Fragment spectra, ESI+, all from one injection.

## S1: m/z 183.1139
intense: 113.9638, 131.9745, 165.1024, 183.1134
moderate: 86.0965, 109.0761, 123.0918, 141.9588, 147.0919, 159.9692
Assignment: Tentative composition C9H15N2O2+. This spectrum alone may not be enough to confirm it. Eluted at 1.0 min.
Fragment ions: 86.0965 C5H12N+ loss of C4H3NO2 | 109.0761 C6H9N2+ loss of C3H6O2 | 123.0918 C7H11N2+ loss of C2H4O2 | 147.0919 C9H11N2+ loss of 2 H2O | 165.1024 C9H13N2O+ loss of H2O | 183.1134 C9H15N2O2+ (precursor)

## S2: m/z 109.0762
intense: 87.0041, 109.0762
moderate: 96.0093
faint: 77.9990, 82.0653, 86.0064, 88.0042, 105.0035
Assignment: Likely formula C6H8N2 ([M+H]+, ion C6H9N2+). Some main peaks are unassigned, so the spectrum may be mixed. Eluted at 1.4 min.

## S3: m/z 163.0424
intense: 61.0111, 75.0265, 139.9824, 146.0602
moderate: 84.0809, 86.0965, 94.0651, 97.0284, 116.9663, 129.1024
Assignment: No annotation. Eluted at 1.5 min.

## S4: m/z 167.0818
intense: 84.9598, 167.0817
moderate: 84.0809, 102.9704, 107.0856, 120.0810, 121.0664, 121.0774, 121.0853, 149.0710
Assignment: The ion is C8H11N2O2+. Eluted at 1.6 min.

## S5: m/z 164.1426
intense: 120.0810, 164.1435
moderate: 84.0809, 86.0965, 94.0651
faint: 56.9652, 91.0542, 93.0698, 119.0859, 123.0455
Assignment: Likely formula C11H17N ([M+H]+, ion C11H18N+). Eluted at 1.6 min.
Fragment ions: 84.0809 C5H10N+ loss of C6H8 | 86.0965 C5H12N+ loss of C6H6 | 91.0542 C7H7+ loss of C4H11N | 93.0698 C7H9+ loss of C4H9N | 94.0651 C6H8N+ loss of C5H10 | 119.0859 C9H11+ loss of C2H7N | 120.0810 C8H10N+ loss of C3H8 | 164.1435 C11H18N+ (precursor)

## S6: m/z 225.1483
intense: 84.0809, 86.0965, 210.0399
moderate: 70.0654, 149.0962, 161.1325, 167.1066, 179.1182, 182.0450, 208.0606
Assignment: Losses from the precursor: CH2O2 + H2O to 161.1325. Fragments with one fitting formula: 161.1325 C12H17+, 86.0965 C5H12N+. Commonly read as 86.0965 (leucine or isoleucine immonium), though other structures fit. Eluted at 1.8 min.

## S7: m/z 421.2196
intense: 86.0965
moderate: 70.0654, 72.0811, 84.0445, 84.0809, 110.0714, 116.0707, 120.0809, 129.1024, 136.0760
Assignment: Fragments with one fitting formula: 120.0809 C8H10N+, 116.0707 C5H10NO2+, 86.0965 C5H12N+, 84.0809 C5H10N+, 84.0445 C4H6NO+, 72.0811 C4H10N+, 70.0654 C4H8N+. Commonly read as 120.0809 (phenylalanine immonium), 86.0965 (leucine or isoleucine immonium), 84.0809 (lysine or pipecolate immonium), though other structures fit. Eluted at 1.8 min.

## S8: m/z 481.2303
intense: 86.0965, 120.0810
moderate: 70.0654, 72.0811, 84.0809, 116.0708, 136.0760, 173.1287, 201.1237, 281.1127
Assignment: Likely formula C22H32N4O8 ([M+H]+, ion C22H33N4O8+). Class: Polypeptides. Eluted at 2.3 min.
Fragment ions: 70.0654 C4H8N+ | 72.0811 C4H10N+ | 84.0809 C5H10N+ | 86.0965 C5H12N+ | 116.0708 C5H10NO2+ | 120.0810 C8H10N+ | 136.0760 C8H10NO+ | 173.1287 C8H17N2O2+ | 201.1237 C9H17N2O3+ | 281.1127 C13H17N2O5+

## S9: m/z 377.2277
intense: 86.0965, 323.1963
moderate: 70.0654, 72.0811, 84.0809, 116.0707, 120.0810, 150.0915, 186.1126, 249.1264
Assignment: Tentative formulas, best first: C17H33N2O7+, score 0.52. Top candidate: [M+H]+ of C17H32N2O7. Assuming C17H33N2O7+: fragments: 323.1963 C17H27N2O4+, 186.1126 C9H16NO3+, 150.0915 C9H12NO+, 120.0810 C8H10N+, 116.0707 C5H10NO2+, 86.0965 C5H12N+, 84.0809 C5H10N+, 72.0811 C4H10N+, 70.0654 C4H8N+. Losses from the precursor: 3 H2O to 323.1963. Eluted at 2.4 min.

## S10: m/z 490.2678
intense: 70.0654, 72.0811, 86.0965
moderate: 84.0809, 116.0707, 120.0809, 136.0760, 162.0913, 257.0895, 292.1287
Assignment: Tentative composition C24H36N5O6+. This spectrum alone may not be enough to confirm it. Eluted at 2.5 min.
Fragment ions: 70.0654 C4H8N+ | 72.0811 C4H10N+ | 84.0809 C5H10N+ | 86.0965 C5H12N+ | 116.0707 C5H10NO2+ | 120.0809 C8H10N+ | 136.0760 C8H10NO+ | 162.0913 C10H12NO+ | 257.0895 C9H13N4O5+ | 292.1287 C14H18N3O4+ loss of C10H18N2O2
Ranked candidates for C24H35N5O6 [M+H]+: 0.12 CC(C)C(NC(=O)C(Cc1ccccc1)NC(=O)C1CCCN1)C(=O)NC(CCC(N)=O)C(=O)O (in silico) | 0.88 not listed

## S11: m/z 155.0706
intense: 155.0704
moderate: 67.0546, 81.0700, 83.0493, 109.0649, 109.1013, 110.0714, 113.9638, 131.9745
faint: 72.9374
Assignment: Losses from the precursor: CH2O2 to 109.0649, C2H2O3 to 81.0700. Fragments with one fitting formula: 81.0700 C6H9+, 67.0546 C5H7+. Eluted at 2.7 min.

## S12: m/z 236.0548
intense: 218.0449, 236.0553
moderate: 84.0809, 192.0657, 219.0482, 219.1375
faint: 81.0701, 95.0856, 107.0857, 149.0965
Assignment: Tentative composition C11H10NO5+. Eluted at 2.7 min.
Fragment ions: 192.0657 C10H10NO3+ loss of CO2 | 218.0449 C11H8NO4+ loss of H2O | 236.0553 C11H10NO5+ (precursor)
Ranked candidates for C11H9NO5 [M+H]+: 0.18 4-[[(Z)-3-carboxyprop-2-enoyl]amino]benzoic acid, O=C(O)C=CC(=O)Nc1ccc(C(=O)O)cc1 | 0.82 not listed

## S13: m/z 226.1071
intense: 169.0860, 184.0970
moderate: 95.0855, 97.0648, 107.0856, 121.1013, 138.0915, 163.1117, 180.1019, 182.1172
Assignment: Likely formula C11H15NO4 ([M+H]+, ion C11H16NO4+). Eluted at 2.9 min.
Fragment ions: 95.0855 C7H11+ loss of C4H5NO4 | 97.0648 C6H9O+ loss of C5H7NO3 | 107.0856 C8H11+ loss of C3H5NO4 | 138.0915 C8H12NO+ loss of C3H4O3 | 169.0860 C9H13O3+ loss of C2H3NO | 180.1019 C10H14NO2+ loss of CH2O2 | 182.1172 C10H16NO2+ loss of CO2 | 184.0970 C9H14NO3+ loss of C2H2O

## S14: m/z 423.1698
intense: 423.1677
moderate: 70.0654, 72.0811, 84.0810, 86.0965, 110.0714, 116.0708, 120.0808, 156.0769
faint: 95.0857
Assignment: Tentative formulas, best first: C19H27N4O5S+, score 0.11. Fragments with one fitting formula: 120.0808 C8H10N+, 116.0708 C5H10NO2+, 95.0857 C7H11+, 86.0965 C5H12N+, 84.0810 C5H10N+, 72.0811 C4H10N+, 70.0654 C4H8N+. Commonly read as 120.0808 (phenylalanine immonium), 86.0965 (leucine or isoleucine immonium), 84.0810 (lysine or pipecolate immonium), though other structures fit. Eluted at 3.1 min.

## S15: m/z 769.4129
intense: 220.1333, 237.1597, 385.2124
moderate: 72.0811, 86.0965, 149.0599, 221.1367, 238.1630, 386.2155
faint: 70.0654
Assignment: Tentative composition C44H57N4O8+. Eluted at 3.1 min.
Fragment ions: 70.0654 C4H8N+ | 72.0811 C4H10N+ | 86.0965 C5H12N+ | 149.0599 C9H9O2+ | 220.1333 C13H18NO2+ | 237.1597 C13H21N2O2+ | 385.2124 C22H29N2O4+

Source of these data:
Organism or sample type: Mus musculus
MS platform: Q-Exactive
Preparation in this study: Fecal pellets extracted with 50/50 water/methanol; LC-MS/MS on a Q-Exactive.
Sample metadata: treatment: room air control; time: collection 1; cage: 3; dose: 8 weeks; material: feces; latitude and longitude as deposited: 32.84 N, 117.26 W; extract: 50/50 water/methanol; medium: high-fat diet; setting: On counter; genotype: LDLR knockout
Dataset: Mouse Fecal Metabolites
